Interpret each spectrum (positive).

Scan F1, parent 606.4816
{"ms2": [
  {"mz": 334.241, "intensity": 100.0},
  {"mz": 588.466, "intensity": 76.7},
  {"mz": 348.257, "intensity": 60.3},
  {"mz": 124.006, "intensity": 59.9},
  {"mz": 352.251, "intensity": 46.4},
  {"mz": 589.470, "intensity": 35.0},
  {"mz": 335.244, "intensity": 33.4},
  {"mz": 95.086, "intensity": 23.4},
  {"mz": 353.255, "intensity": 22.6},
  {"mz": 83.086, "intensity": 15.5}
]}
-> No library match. No confident formula. Fragments with one fitting formula: 95.086 C7H11+, 83.086 C6H11+. Retention time: 9.0 min.

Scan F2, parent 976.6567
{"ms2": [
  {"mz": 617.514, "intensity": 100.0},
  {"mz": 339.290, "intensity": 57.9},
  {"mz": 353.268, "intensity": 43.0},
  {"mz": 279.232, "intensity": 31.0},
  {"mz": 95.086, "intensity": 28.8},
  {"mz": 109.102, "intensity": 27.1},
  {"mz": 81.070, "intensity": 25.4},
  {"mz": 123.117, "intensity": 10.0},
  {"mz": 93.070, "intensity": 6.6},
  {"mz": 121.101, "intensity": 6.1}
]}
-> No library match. No confident formula. Fragments with one fitting formula: 109.102 C8H13+, 95.086 C7H11+, 93.070 C7H9+, 81.070 C6H9+. Retention time: 9.0 min.

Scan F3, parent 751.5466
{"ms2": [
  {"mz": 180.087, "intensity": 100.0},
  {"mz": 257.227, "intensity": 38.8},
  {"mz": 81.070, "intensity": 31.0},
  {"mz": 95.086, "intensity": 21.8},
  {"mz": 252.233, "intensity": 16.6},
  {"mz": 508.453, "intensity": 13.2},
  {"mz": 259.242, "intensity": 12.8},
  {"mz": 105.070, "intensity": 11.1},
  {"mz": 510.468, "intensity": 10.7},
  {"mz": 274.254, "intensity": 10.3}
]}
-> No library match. Formula candidates: C42H75N2O9+, score 0.34. Fragments with one fitting formula: 105.070 C8H9+, 95.086 C7H11+, 81.070 C6H9+. Retention time: 9.0 min.

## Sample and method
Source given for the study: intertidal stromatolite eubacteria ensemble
Mass spectrometer: Q Exactive
Preparation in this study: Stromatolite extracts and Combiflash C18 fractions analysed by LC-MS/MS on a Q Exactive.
Run details: setting: intertidal pool
Title: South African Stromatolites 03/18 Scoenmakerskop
